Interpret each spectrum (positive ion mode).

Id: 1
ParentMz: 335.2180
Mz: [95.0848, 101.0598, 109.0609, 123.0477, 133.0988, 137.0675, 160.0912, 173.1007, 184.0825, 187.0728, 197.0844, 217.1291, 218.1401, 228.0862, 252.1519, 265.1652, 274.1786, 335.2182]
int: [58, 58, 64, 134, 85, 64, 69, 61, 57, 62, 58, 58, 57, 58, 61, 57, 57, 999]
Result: Ion formula probably C18H32NaO4+. RT = 8.0 min

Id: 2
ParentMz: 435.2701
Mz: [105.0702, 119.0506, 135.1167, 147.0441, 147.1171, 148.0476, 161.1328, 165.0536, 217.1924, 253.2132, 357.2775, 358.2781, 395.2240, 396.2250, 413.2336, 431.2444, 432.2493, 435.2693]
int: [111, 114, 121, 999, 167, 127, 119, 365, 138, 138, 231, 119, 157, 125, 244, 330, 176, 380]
label: ["C8H9+", null, "C10H15+", "C9H7O2+", "C11H15+", null, "C12H17+", "C9H9O3+", null, "C14H30NaO2+", "C22H38NaO2+ (loss of CH2O4)", null, null, null, null, null, null, "precursor"]
Result: Tentatively CC(=CC(C)CC(CO)CC(C)CC(C)C(C)O)C=C(CC(C)C(=O)O)C(=O)O or a related isomer (C23H40O6, [M+Na]+). A better scan would help confirm this. RT = 8.0 min.
Chance of each structure for C23H40O6 [M+Na]+: CC(=CC(C)CC(CO)CC(C)CC(C)C(C)O)C=C(CC(C)C(=O)O)C(=O)O, p=0.27 | something else, p=0.73

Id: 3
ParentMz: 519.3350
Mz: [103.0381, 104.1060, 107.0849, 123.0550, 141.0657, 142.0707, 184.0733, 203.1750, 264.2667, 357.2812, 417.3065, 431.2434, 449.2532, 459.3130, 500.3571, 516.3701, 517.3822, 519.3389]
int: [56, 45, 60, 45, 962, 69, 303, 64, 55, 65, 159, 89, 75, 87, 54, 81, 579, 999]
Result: By mass alone: 141.0657 C6H9N2O2+, 107.0849 C8H11+, 103.0381 C4H7O3+. No formula scored well. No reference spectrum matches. RT = 8.1 min

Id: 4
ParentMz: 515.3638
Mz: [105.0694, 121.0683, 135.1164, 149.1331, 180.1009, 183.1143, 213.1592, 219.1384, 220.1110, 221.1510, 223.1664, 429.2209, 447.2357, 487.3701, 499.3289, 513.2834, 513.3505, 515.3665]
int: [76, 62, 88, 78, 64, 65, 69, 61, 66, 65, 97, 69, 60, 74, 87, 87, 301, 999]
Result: Losses from the precursor: CO to 487.3701. By mass alone: 149.1331 C11H17+, 135.1164 C10H15+, 105.0694 C8H9+. No formula scored well. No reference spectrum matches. RT = 7.8 min

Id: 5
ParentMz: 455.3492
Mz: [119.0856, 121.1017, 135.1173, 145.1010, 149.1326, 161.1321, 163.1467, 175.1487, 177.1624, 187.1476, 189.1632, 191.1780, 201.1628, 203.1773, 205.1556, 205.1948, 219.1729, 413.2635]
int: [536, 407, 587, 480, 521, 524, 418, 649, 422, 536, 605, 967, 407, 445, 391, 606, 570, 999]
label: ["C9H11+", "C9H13+", "C10H15+", "C11H13+", "C11H17+", "C12H17+", null, "C13H19+", null, "C14H19+", "C14H21+", "C14H23+", "C15H21+", null, null, "C15H25+", "C15H23O+", null]
Result: Likely formula C30H46O3 ([M+H]+, ion C30H47O3+). RT = 7.7 min

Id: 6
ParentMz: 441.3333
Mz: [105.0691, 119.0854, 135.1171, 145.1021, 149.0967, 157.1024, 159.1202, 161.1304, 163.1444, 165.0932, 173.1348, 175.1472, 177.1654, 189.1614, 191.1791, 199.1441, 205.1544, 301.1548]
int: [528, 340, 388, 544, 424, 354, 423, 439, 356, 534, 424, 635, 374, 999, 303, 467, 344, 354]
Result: Ion formula probably C29H45O3+. RT = 7.8 min

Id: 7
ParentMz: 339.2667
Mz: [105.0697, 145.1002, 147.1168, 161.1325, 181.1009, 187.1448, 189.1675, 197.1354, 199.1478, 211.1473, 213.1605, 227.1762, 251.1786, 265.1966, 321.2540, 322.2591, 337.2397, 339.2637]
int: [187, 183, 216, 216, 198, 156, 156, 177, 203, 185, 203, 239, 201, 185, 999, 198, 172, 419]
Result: Ion formula probably C24H35O+. RT = 7.9 min

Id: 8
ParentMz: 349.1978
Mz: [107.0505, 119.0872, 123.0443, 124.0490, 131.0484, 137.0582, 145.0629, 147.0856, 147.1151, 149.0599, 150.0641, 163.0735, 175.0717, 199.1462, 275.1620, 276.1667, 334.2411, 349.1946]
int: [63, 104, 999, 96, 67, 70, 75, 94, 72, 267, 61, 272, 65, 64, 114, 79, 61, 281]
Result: By mass alone: 123.0443 C7H7O2+. No formula scored well. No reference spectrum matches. RT = 8.1 min

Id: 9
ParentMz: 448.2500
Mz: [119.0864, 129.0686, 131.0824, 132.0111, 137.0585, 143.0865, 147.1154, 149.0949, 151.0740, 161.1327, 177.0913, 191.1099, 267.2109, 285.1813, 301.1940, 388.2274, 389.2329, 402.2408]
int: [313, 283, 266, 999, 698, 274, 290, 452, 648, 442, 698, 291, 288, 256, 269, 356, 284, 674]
label: ["C9H11+", null, null, "C4H6NO2S+", "C8H9O2+", null, null, "C10H13O+", null, "C12H17+", "C11H13O2+", "C9H19O2S+", "C20H27+", null, "C23H25+", null, null, null]
Result: Ion formula probably C25H38NO4S+. A better scan would help confirm this. RT = 8.1 min

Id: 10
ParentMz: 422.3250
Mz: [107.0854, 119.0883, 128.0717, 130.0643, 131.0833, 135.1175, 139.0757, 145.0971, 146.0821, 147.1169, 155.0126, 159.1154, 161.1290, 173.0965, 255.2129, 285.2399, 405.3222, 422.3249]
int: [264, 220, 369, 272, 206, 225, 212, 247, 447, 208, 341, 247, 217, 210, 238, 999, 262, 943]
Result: Ion formula probably C25H44NO4+. RT = 7.9 min

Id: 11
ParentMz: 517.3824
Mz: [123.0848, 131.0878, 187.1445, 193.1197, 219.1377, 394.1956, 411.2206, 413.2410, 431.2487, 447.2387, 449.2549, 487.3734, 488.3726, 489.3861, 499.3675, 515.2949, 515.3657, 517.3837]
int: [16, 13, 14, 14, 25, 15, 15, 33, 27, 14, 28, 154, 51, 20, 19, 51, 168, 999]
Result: Losses from the precursor: CH2O to 487.3734. No formula scored well. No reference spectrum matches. RT = 7.8 min

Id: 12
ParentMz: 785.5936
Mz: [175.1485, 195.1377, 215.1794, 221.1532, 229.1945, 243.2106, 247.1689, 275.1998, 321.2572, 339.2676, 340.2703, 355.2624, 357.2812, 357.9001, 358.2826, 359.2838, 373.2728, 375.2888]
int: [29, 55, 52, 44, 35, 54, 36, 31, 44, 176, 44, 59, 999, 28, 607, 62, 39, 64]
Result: Ion formula C48H81O8+; adduct and structure open. RT = 7.9 min

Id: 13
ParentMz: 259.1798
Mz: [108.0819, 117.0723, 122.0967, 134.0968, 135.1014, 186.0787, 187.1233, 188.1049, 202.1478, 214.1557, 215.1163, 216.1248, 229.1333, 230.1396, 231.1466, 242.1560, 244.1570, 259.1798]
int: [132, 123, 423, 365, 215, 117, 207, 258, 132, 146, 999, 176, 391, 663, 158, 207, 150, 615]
label: [null, null, "C8H12N+", "C9H12N+", null, null, "C12H15N2+ (loss of C4H8O)", null, null, null, "C13H15N2O+ (loss of C3H8)", "C13H16N2O+•", "C14H17N2O+ (loss of C2H6)", "C14H18N2O+•", null, null, "C15H20N2O+•", "precursor"]
Result: Ion formula probably C16H23N2O+. RT = 8.1 min.
Chance of each structure for C16H22N2O [M+H]+: CCC1=C(C)C(=O)NC1=Cc1[nH]c(C)c(CC)c1C, p=0.17 | CCC1=C(C)C(=Cc2[nH]cc(CC)c2CC)NC1=O, p=0.03 | something else, p=0.80

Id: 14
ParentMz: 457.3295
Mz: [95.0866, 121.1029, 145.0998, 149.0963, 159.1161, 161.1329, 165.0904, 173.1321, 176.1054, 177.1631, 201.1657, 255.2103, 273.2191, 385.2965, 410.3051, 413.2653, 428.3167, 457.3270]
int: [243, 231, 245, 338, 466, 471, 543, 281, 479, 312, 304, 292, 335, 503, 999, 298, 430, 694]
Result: By mass alone: 173.1321 C13H17+, 161.1329 C12H17+, 159.1161 C12H15+, 149.0963 C10H13O+. No formula scored well. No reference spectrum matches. RT = 7.7 min

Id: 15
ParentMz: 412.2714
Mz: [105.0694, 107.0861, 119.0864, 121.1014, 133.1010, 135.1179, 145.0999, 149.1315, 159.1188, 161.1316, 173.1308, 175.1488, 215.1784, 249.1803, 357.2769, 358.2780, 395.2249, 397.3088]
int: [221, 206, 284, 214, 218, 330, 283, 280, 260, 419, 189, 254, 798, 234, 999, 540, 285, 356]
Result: By mass alone: 161.1316 C12H17+, 133.1010 C10H13+, 121.1014 C9H13+, 119.0864 C9H11+, 107.0861 C8H11+, 105.0694 C8H9+. No formula scored well. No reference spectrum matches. RT = 8.0 min

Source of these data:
Organism: Homo sapiens
Acquired on: maXis
Preparation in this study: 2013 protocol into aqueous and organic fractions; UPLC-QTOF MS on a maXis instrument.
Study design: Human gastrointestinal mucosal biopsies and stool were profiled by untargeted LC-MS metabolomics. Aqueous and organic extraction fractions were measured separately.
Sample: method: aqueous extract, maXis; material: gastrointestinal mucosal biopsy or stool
Dataset: Human dataset
Accession: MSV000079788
